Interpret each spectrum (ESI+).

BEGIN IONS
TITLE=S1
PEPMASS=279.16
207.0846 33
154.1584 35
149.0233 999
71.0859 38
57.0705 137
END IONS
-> By mass alone: 57.0705 C4H9+. It comes off at 0.1 min.

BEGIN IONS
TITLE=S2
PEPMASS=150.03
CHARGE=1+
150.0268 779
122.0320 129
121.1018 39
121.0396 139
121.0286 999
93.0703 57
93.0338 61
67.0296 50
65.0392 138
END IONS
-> By mass alone: 93.0338 C6H5O+, 67.0296 C3H3N2+. It comes off at 0.2 min.

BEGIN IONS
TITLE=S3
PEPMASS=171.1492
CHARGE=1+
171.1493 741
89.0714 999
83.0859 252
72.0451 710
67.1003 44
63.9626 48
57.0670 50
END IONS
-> By mass alone: 89.0714 C3H9N2O+, 83.0859 C6H11+, 72.0451 C3H6NO+. It comes off at 0.4 min.

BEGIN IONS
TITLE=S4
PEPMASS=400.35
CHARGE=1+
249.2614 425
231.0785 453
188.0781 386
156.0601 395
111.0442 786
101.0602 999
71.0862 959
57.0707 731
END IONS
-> Best ion formula, uncertain: C24H47O4+. The selected precursor is its M+1 isotope peak. (p = 0.72). It comes off at 0.4 min.

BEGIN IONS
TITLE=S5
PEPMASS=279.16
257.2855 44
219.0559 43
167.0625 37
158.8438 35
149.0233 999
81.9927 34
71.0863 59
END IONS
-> By mass alone: 71.0863 C5H11+. It comes off at 0.6 min.

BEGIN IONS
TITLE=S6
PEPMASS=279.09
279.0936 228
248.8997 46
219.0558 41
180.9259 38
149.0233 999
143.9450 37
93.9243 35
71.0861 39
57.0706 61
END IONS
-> By mass alone: 57.0706 C4H9+. It comes off at 0.8 min.

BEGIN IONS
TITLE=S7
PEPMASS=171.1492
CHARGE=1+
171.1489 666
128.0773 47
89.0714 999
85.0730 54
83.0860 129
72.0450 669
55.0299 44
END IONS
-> By mass alone: 89.0714 C3H9N2O+, 83.0860 C6H11+, 72.0450 C3H6NO+. It comes off at 0.8 min.

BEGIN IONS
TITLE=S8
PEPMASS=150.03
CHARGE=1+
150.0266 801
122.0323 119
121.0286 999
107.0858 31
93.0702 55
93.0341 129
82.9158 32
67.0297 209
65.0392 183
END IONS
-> By mass alone: 93.0341 C6H5O+, 67.0297 C3H3N2+. It comes off at 0.8 min.

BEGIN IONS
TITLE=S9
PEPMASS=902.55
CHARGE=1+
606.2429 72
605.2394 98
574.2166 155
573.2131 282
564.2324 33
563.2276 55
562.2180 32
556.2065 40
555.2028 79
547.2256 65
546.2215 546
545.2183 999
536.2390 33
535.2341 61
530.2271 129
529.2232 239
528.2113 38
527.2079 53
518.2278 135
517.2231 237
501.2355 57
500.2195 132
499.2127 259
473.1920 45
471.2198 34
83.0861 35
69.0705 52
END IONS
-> C55H73N4O7+; most likely C55H72N4O7 as [M+H]+. No structure assigned. The selected precursor is its M+1 isotope peak. (p = 0.83). It comes off at 0.8 min.

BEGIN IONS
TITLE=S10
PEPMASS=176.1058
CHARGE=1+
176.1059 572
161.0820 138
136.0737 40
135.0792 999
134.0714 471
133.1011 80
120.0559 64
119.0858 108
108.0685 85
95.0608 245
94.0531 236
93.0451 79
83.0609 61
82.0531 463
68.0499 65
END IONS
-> By mass alone: 134.0714 C7H8N3+, 120.0559 C6H6N3+, 119.0858 C9H11+, 68.0499 C4H6N+. It comes off at 0.8 min.

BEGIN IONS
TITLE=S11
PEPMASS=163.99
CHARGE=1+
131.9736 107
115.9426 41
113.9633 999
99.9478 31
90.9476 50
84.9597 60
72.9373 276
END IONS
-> Likely inorganic or metal-containing ion. (p = 0.80). It comes off at 0.8 min.

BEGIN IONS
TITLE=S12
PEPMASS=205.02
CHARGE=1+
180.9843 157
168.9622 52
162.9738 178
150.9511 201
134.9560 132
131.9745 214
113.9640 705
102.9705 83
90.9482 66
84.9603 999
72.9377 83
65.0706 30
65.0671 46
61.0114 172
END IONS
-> Likely inorganic or metal-containing ion. (p = 0.80). It comes off at 0.8 min.

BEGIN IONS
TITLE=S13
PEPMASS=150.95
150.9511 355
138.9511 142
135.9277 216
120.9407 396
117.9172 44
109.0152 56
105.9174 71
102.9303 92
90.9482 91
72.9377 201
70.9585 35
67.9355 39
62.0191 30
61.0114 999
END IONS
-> Likely inorganic or metal-containing ion. (p = 0.80). It comes off at 0.9 min.

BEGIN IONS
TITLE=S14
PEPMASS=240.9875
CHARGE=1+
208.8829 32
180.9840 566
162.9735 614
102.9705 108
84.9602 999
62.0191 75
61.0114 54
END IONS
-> Likely inorganic or metal-containing ion. This scan alone may not settle the call. (p = 0.78). It comes off at 0.9 min.

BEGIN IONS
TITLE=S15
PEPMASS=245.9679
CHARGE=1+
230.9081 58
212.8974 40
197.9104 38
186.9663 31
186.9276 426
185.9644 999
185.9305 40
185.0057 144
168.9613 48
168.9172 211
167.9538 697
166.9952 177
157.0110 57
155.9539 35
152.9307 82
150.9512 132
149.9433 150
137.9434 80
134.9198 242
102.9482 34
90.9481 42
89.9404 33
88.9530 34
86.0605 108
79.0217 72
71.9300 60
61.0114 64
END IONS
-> Likely inorganic or metal-containing ion. (p = 0.80). It comes off at 0.9 min.

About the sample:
Species: Euphorbiaceae
Instrument: Q-Exactive Plus
Preparation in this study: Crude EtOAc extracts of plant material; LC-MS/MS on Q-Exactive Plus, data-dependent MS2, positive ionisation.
Extract: ethyl acetate
Material: plant crude extract
Setting: New Caledonia
Method: Q-Exactive Plus, ddMS2, positive mode
Project: New Caledonian Euphorbiaceae part2
MassIVE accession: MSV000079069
